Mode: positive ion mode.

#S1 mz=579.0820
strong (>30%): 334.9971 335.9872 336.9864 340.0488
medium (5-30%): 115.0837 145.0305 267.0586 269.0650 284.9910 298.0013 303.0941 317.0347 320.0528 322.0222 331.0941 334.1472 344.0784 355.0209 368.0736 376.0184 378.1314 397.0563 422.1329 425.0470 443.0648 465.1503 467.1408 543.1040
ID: Formula: undetermined. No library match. Observed at 205 s.

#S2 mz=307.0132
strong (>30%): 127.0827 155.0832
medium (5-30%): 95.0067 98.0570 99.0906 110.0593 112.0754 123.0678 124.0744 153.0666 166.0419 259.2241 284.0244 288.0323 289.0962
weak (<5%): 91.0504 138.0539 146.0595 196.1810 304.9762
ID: By mass alone: 99.0906 C5H11N2+. Formula: undetermined. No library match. Observed at 178 s.

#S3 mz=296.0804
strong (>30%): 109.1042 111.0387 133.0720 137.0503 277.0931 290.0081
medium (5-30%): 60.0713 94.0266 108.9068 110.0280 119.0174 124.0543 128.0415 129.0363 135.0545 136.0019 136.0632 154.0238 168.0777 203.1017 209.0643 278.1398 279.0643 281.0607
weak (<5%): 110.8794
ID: Ion formula probably C11H14N5O3S+. Another ion of the same compound would help confirm this. Observed at 158 s.

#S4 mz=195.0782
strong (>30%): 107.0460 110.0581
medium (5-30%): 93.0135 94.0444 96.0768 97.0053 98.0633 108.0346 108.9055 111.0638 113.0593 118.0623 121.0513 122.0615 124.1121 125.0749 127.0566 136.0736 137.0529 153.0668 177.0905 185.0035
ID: Neutral losses: C2H2O to 153.0668. Formula: undetermined. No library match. Observed at 173 s.

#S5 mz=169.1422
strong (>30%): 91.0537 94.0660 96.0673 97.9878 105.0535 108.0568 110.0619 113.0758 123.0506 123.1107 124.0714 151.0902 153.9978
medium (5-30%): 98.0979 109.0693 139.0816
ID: Formula: undetermined. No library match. Observed at 270 s.

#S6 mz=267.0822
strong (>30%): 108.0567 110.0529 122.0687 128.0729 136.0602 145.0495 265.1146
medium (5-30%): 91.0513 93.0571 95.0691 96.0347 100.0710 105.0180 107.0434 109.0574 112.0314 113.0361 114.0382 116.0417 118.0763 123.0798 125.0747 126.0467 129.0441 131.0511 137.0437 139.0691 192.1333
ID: By mass alone: 105.0180 C3H5O4+. Formula: undetermined. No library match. Observed at 128 s.

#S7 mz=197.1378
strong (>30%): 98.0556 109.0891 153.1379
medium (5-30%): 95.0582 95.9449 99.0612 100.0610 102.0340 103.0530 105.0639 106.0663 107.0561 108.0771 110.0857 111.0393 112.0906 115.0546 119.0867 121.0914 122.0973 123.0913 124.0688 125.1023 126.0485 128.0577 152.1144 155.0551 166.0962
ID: Neutral losses: CH3NO to 152.1144. By mass alone: 166.0962 C8H12N3O+, 153.1379 C9H17N2+, 123.0913 C7H11N2+. Formula: undetermined. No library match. Observed at 291 s.

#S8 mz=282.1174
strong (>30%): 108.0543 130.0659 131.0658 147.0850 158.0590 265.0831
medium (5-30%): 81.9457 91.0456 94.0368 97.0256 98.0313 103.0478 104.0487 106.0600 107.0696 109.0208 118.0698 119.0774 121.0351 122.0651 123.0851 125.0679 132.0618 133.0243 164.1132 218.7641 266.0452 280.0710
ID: By mass alone: 107.0696 C4H11O3+. Formula: undetermined. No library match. Observed at 294 s.

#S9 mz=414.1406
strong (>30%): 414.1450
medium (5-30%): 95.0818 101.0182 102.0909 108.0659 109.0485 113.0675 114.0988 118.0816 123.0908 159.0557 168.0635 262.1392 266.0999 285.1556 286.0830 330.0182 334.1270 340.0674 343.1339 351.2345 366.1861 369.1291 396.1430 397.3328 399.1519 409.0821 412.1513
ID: By mass alone: 123.0908 C7H11N2+, 109.0485 C3H9O4+, 108.0659 C3H10NO3+. Formula: undetermined. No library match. Observed at 259 s.

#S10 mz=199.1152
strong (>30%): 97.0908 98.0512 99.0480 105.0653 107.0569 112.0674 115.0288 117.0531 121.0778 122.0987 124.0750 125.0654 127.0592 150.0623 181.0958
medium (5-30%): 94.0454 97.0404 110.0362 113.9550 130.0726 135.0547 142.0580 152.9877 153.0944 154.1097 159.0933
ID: By mass alone: 105.0653 C3H9N2O2+. Formula: undetermined. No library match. Observed at 180 s.

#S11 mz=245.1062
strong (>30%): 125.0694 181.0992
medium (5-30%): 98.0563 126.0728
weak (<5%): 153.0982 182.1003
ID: Ranked ion formulas (unconfirmed): C11H18ClN2O2+, score 0.14. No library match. Observed at 222 s.

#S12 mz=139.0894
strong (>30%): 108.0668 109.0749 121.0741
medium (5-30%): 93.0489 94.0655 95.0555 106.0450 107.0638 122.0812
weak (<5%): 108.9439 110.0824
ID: Formula: undetermined. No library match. Observed at 264 s.

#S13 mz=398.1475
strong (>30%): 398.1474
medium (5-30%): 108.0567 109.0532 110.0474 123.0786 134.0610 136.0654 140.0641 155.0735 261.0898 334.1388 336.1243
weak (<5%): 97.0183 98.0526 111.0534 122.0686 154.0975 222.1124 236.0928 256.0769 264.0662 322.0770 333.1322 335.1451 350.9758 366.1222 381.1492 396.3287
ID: Neutral losses: C6H10O5 to 236.0928, C6H8O6 to 222.1124. Formula: undetermined. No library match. Observed at 128 s.

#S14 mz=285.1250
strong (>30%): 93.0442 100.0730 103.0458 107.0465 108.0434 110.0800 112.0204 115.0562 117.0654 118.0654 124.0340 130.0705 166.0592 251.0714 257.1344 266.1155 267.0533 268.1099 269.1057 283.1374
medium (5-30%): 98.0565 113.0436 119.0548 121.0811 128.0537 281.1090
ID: By mass alone: 118.0654 C8H8N+, 93.0442 C5H5N2+. Formula: undetermined. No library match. Observed at 240 s.

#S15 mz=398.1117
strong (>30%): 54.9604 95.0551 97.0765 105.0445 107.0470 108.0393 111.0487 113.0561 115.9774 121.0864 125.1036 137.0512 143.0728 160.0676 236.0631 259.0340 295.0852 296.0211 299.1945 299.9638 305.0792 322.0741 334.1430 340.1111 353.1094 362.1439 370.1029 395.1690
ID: By mass alone: 97.0765 C5H9N2+. Formula: undetermined. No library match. Observed at 238 s.

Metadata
Species: Bacteria (unidentified marine isolate)
Instrument: micrOTOF-Q II
Preparation in this study: Cultures in A1 liquid medium extracted with ethyl acetate; reverse phase C18 LC-MS on micrOTOF-Q II, electrospray positive mode.
Study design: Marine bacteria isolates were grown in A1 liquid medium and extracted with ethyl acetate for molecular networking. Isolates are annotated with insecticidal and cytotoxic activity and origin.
Sample: setting: cnidarian-associated; extract: ethyl acetate; insecticidal activity class: C; method: C18 reverse phase, ESI positive, micrOTOF-Q II; material: bacterial culture extract; medium: A1 liquid medium
Project: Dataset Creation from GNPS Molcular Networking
